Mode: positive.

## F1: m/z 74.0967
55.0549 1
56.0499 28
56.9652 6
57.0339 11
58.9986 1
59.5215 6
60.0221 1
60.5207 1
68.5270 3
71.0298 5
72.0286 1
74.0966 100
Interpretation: Best ion formula, uncertain: C4H12N+. Elutes at 1.8 min.

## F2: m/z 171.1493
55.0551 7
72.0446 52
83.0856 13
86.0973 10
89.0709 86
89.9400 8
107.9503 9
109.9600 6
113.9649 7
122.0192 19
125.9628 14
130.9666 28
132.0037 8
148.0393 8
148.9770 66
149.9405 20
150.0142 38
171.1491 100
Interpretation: [M+H]+ of C9H18N2O; a weak lead is 3-Cyclohexyl-1,1-dimethylurea, CN(C)C(=O)NC1CCCCC1 or something close to it. Elutes at 1.8 min.

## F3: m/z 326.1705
70.0653 56 C4H8N+
72.0809 37 C4H10N+
84.0453 7 C4H6NO+
84.0816 7 C5H10N+
86.0964 54 C5H12N+
110.0712 19 C5H8N3+
116.0706 91 C5H10NO2+
120.0812 11 C8H10N+
136.0773 8
183.1494 26 C10H19N2O+
185.1648 46 C10H21N2O+
211.1443 15 C11H19N2O2+
213.1595 20 C11H21N2O2+
229.1545 10 C11H21N2O3+
262.1580 8
280.1645 100 C14H22N3O3+
281.1685 19
326.1703 90 C15H24N3O5+ (precursor)
Interpretation: C15H24N3O5+; most likely C15H23N3O5 as [M+H]+. No structure assigned. Confidence 0.83. Elutes at 1.8 min.

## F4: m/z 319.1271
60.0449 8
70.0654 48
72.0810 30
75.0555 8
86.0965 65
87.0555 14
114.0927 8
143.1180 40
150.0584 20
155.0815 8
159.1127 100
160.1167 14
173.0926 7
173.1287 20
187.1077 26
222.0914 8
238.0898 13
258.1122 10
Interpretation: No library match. No formula scored well. Small ions: 87.0555 C3H7N2O+, 86.0965 C5H12N+, 75.0555 C2H7N2O+, 72.0810 C4H10N+, 70.0654 C4H8N+, 60.0449 C2H6NO+. Often a marker: 86.0965 (leucine or isoleucine immonium), 70.0654 (proline immonium); isomers are possible. Elutes at 1.8 min.

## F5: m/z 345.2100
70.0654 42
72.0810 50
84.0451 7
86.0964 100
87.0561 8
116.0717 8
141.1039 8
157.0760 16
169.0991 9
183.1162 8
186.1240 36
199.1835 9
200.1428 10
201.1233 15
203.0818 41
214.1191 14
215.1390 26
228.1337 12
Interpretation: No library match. No formula scored well. Small ions: 157.0760 C10H9N2+, 87.0561 C3H7N2O+, 86.0964 C5H12N+, 84.0451 C4H6NO+, 72.0810 C4H10N+, 70.0654 C4H8N+. Often a marker: 86.0964 (leucine or isoleucine immonium), 70.0654 (proline immonium); isomers are possible. Elutes at 1.8 min.

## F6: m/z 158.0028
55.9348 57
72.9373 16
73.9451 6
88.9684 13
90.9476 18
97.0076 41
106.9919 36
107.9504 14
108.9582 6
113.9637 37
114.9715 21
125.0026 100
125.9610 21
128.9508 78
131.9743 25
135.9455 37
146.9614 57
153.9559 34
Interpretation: Reads as inorganic or metal-containing ion. Confidence 0.80. Elutes at 1.8 min.

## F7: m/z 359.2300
70.0654 51 C4H8N+
72.0810 57 C4H10N+
84.0445 15 C4H6NO+
84.0817 10 C5H10N+
86.0965 100 C5H12N+
116.0720 8
118.0877 17
120.0823 8
129.1041 9
132.1021 45 C6H14NO2+
182.1286 12 C9H16N3O+
183.1129 33 C9H15N2O2+
185.1670 7
196.1475 9
197.1315 11
201.1269 13 C14H17O+
216.1264 9
341.2237 9
Interpretation: [M+H]+ of C16H30N4O5; a weak lead is Gln-Val-Leu, CC(C)CC(NC(=O)C(NC(=O)C(N)CCC(N)=O)C(C)C)C(=O)O or something close to it. Confidence 0.51. Elutes at 1.8 min.
Possible structures for C16H30N4O5 [M+H]+ (probability): Gln-Val-Leu, CC(C)CC(NC(=O)C(NC(=O)C(N)CCC(N)=O)C(C)C)C(=O)O 17%; Gln-Val-Ile, CCC(C)C(NC(=O)C(NC(=O)C(N)CCC(N)=O)C(C)C)C(=O)O 10%; Gln-Leu-Val, CC(C)CC(NC(=O)C(N)CCC(N)=O)C(=O)NC(C(=O)O)C(C)C 5%; something else 68%

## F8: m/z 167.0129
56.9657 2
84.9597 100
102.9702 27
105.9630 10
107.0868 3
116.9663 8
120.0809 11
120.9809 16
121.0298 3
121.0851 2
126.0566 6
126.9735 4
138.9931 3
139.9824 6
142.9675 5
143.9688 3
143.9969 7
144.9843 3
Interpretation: Reads as inorganic or metal-containing ion. Confidence 0.80. Elutes at 1.8 min.

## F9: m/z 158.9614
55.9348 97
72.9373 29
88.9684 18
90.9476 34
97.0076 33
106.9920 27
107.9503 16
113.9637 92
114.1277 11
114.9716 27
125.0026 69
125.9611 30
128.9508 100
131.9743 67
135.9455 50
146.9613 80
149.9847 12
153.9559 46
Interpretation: Reads as inorganic or metal-containing ion. Confidence 0.80. Elutes at 1.9 min.

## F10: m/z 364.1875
70.0654 89 C4H8N+
72.0811 26 C4H10N+
74.0602 15 C3H8NO+
84.0452 14 C4H6NO+
84.0816 10 C5H10N+
86.0965 100 C5H12N+
101.0722 10
110.0724 13
116.0719 13
120.0809 43 C8H10N+
129.1035 9
136.0774 14
157.1334 25 C8H17N2O+
187.1443 82 C9H19N2O2+
188.0734 12 C8H14NO2S+
215.1427 16 C13H17N3+•
217.1211 37
233.1686 11 C11H25N2OS+
Interpretation: Best ion formula, uncertain: C15H30N3O5S+. Confidence 0.70. Elutes at 1.9 min.

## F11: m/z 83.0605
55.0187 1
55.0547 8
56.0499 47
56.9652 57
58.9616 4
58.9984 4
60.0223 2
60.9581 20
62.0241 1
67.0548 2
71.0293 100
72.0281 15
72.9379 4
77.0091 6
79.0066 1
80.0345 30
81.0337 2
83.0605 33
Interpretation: Best ion formula, uncertain: C4H7N2+. This spectrum alone may not be enough to confirm it. Some main peaks are unassigned, so the spectrum may be mixed. Elutes at 1.9 min.

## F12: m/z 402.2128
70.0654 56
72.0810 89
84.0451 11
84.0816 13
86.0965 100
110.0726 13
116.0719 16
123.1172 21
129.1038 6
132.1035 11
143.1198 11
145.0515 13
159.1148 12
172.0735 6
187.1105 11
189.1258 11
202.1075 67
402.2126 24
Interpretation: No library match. No formula scored well. Small ions: 123.1172 C9H15+, 86.0965 C5H12N+, 84.0816 C5H10N+, 84.0451 C4H6NO+, 72.0810 C4H10N+, 70.0654 C4H8N+. Often a marker: 86.0965 (leucine or isoleucine immonium), 70.0654 (proline immonium); isomers are possible. Elutes at 1.9 min.

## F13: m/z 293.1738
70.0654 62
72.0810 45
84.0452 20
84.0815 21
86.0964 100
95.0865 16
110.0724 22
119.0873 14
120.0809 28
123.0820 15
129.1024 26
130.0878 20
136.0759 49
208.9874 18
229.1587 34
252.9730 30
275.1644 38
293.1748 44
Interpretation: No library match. No formula scored well. Precursor loses H2O to 275.1644, CH2O2 + H2O to 229.1587. Small ions: 120.0809 C8H10N+, 95.0865 C7H11+, 86.0964 C5H12N+, 84.0815 C5H10N+, 84.0452 C4H6NO+, 72.0810 C4H10N+, 70.0654 C4H8N+. Often a marker: 120.0809 (phenylalanine immonium), 86.0964 (leucine or isoleucine immonium), 84.0815 (lysine or pipecolate immonium); isomers are possible. Elutes at 1.9 min.

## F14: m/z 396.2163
56.0502 4 C3H6N+
70.0653 24 C4H8N+
72.0810 11 C4H10N+
74.0603 13 C3H8NO+
84.0452 6 C4H6NO+
84.0815 5 C5H10N+
86.0965 71 C5H12N+
87.1007 5
101.0710 15 C4H9N2O+
110.0713 11 C5H8N3+
120.0806 8 C8H10N+
136.0757 10 C8H10NO+
142.1227 8 C8H16NO+
182.0815 12 C9H12NO3+
187.1442 100 C9H19N2O2+
188.1476 9
199.1833 7
215.1391 27 C10H19N2O3+
Interpretation: C19H30N3O6+; most likely C19H29N3O6 as [M+H]+. No structure assigned. Class: Polypeptides. Confidence 1.00. Elutes at 1.9 min.
Possible structures for C19H29N3O6 [M+H]+ (probability): Leu-Thr-Tyr, CC(C)CC(N)C(=O)NC(C(=O)NC(Cc1ccc(O)cc1)C(=O)O)C(C)O 5%; Thr-Ile-Tyr, CCC(C)C(NC(=O)C(N)C(C)O)C(=O)NC(Cc1ccc(O)cc1)C(=O)O 3%; Ile-Thr-Tyr, CCC(C)C(N)C(=O)NC(C(=O)NC(Cc1ccc(O)cc1)C(=O)O)C(C)O 3%; something else 89%

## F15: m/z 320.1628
70.0654 75 C4H8N+
72.0810 23 C4H10N+
84.0815 9 C5H10N+
86.0964 97 C5H12N+
102.0562 9
104.0527 26
110.0715 15 C5H8N3+
113.0711 14 C5H9N2O+
116.0707 24 C5H10NO2+
120.0807 15 C8H10N+
127.0867 40 C6H11N2O+
133.0317 13
143.1180 100 C7H15N2O+
144.1231 10
150.0583 49
155.0813 23 C7H11N2O2+
171.1151 19
263.1428 8
Interpretation: Best ion formula, uncertain: C16H22N3O4+. Confidence 0.72. Elutes at 2.0 min.
Possible structures for C16H21N3O4 [M+H]+ (probability): Pro-Gly-Phe, O=C(CNC(=O)C1CCCN1)NC(Cc1ccccc1)C(=O)O 13%; Phe-Pro-Gly, NC(Cc1ccccc1)C(=O)N1CCCC1C(=O)NCC(=O)O 8%; Gly-Pro-Phe, NCC(=O)N1CCCC1C(=O)NC(Cc1ccccc1)C(=O)O 6%; something else 73%

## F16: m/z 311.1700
70.0654 30 C4H8N+
72.0811 19 C4H10N+
84.0817 11 C5H10N+
86.0964 38 C5H12N+
110.0714 16 C5H8N3+
111.0443 16 C6H7O2+
120.0808 21 C8H10N+
136.0775 9
143.0874 8
187.1123 27
207.1169 18
208.1271 10
232.1280 15 C9H18N3O4+
247.1475 34
248.1560 12
265.1582 100
266.1620 19
311.1686 18 C14H23N4O4+ (precursor)
Interpretation: Best ion formula, uncertain: C14H23N4O4+. This spectrum alone may not be enough to confirm it. Confidence 0.71. Elutes at 2.0 min.

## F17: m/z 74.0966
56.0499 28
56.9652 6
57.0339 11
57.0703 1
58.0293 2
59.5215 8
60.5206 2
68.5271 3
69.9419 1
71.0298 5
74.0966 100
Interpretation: Best ion formula, uncertain: C4H12N+. Elutes at 2.0 min.

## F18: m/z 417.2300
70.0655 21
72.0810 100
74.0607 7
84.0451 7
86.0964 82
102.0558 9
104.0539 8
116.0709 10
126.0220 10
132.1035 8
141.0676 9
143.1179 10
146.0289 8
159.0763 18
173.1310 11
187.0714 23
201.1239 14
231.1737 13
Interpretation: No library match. No formula scored well. Small ions: 159.0763 C6H11N2O3+, 116.0709 C5H10NO2+, 102.0558 C4H8NO2+, 86.0964 C5H12N+, 84.0451 C4H6NO+, 74.0607 C3H8NO+, 72.0810 C4H10N+, 70.0655 C4H8N+. Often a marker: 86.0964 (leucine or isoleucine immonium), 70.0655 (proline immonium); isomers are possible. Elutes at 2.0 min.

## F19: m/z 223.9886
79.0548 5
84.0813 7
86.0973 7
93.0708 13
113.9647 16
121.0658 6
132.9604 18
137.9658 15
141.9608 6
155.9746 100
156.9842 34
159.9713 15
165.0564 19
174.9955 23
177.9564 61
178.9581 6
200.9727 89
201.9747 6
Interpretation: Reads as inorganic or metal-containing ion. Confidence 0.80. Elutes at 2.0 min.

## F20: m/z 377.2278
70.0654 64 C4H8N+
72.0811 23 C4H10N+
84.0817 9 C5H10N+
86.0965 90 C5H12N+
96.0444 15 C5H6NO+
120.0808 16 C8H10N+
164.1092 46
166.1250 15
182.1205 10
188.0706 17 C11H10NO2+
200.1312 37 C13H16N2+•
210.1154 9
255.1743 8
263.1393 16 C14H19N2O3+
301.1222 12
323.1958 100 C17H27N2O4+
324.1987 23
343.1361 9
Interpretation: C17H33N2O7+; most likely C17H32N2O7 as [M+H]+. No structure assigned. Confidence 0.87. Elutes at 2.0 min.

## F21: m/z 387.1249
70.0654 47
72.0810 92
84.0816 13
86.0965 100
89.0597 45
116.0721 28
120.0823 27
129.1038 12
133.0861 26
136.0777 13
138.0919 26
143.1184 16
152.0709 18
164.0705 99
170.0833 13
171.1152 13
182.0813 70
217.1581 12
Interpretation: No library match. No formula scored well. Small ions: 143.1184 C7H15N2O+, 138.0919 C8H12NO+, 89.0597 C4H9O2+, 86.0965 C5H12N+, 84.0816 C5H10N+, 72.0810 C4H10N+, 70.0654 C4H8N+. Often a marker: 89.0597 (polyethylene glycol unit), 86.0965 (leucine or isoleucine immonium), 70.0654 (proline immonium); isomers are possible. Elutes at 2.0 min.

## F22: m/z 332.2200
70.0654 35 C4H8N+
72.0810 100 C4H10N+
74.0603 38 C3H8NO+
86.0965 89 C5H12N+
110.0715 8 C5H8N3+
116.0708 19 C5H10NO2+
120.0809 11 C8H10N+
128.1071 30 C7H14NO+
132.1022 17 C6H14NO2+
142.1228 12 C8H16NO+
173.1286 65 C8H17N2O2+
187.1442 30 C9H19N2O2+
188.0707 14
201.1237 58 C9H17N2O3+
215.1390 25 C10H19N2O3+
219.1336 18 C9H19N2O4+
233.1494 34 C10H21N2O4+
269.1891 9
Interpretation: C15H30N3O5+; most likely C15H29N3O5 as [M+H]+. No structure assigned. Confidence 0.97. Elutes at 2.0 min.
Possible structures for C15H29N3O5 [M+H]+ (probability): Leu-Thr-Val, CC(C)CC(N)C(=O)NC(C(=O)NC(C(=O)O)C(C)C)C(C)O 7%; Val-Thr-Leu, CC(C)CC(NC(=O)C(NC(=O)C(N)C(C)C)C(C)O)C(=O)O 7%; something else 86%

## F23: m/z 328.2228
70.0654 100 C4H8N+
71.0688 5
72.0810 35 C4H10N+
86.0965 64 C5H12N+
98.0601 3
116.0707 11 C5H10NO2+
169.1335 13 C9H17N2O+
183.1494 15 C10H19N2O+
185.1650 38 C10H21N2O+
197.1292 8 C10H17N2O2+
211.1443 13 C11H19N2O2+
213.1600 15 C11H21N2O2+
215.1390 90 C10H19N2O3+
216.1425 10
229.1546 22 C11H21N2O3+
231.1706 4 C11H23N2O3+
265.1579 7
328.2223 18 C16H30N3O4+ (precursor)
Interpretation: [M+H]+ of C16H29N3O4; a weak lead is CCC(C)C(NC(=O)C1CCCN1C(=O)C(N)C(C)C)C(=O)O or something close to it. Confidence 0.52. Elutes at 2.0 min.
Possible structures for C16H29N3O4 [M+H]+ (probability): Ile-Pro-Val, CCC(C)C(N)C(=O)N1CCCC1C(=O)NC(C(=O)O)C(C)C 28%; Leu-Pro-Val, CC(C)CC(N)C(=O)N1CCCC1C(=O)NC(C(=O)O)C(C)C 10%; CCC(C)C(NC(=O)C1CCCN1C(=O)C(N)C(C)C)C(=O)O 3%; something else 59%

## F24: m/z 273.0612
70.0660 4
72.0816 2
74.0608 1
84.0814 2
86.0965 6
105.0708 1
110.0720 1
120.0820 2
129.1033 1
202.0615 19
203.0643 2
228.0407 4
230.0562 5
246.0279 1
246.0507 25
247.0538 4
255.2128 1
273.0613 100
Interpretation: Reads as metal adduct ion. Confidence 0.66. Elutes at 2.0 min.

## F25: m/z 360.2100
70.0654 12 C4H8N+
72.0810 100 C4H10N+
73.0850 5
84.0453 7 C4H6NO+
86.0965 84 C5H12N+
87.1007 4
102.0562 11
116.0721 4
132.1037 7
183.1158 8 C14H15+
185.1677 12
197.1319 11 C15H17+
201.1236 26 C9H17N2O3+
213.1633 4
215.1390 14 C10H19N2O3+
229.1182 31 C10H17N2O4+
231.1742 7
243.1335 24 C11H19N2O4+
Interpretation: C16H30N3O6+; most likely C16H29N3O6 as [M+H]+. No structure assigned. Confidence 1.00. Elutes at 2.0 min.
Possible structures for C16H29N3O6 [M+H]+ (probability): Val-Glu-Ile, CCC(C)C(NC(=O)C(CCC(=O)O)NC(=O)C(N)C(C)C)C(=O)O 7%; Glu-Val-Ile, CCC(C)C(NC(=O)C(NC(=O)C(N)CCC(=O)O)C(C)C)C(=O)O 3%; something else 90%

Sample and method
Organism: Mus musculus
Instrument: Q Exactive
Treatment: intermittent hypoxia and hypercapnia
Medium: high-fat diet
Genotype: Ldlr knockout
Time: age 13.5 weeks
Health: obstructive sleep apnea model
Method: RPLC positive mode Q Exactive
Material: feces
Study: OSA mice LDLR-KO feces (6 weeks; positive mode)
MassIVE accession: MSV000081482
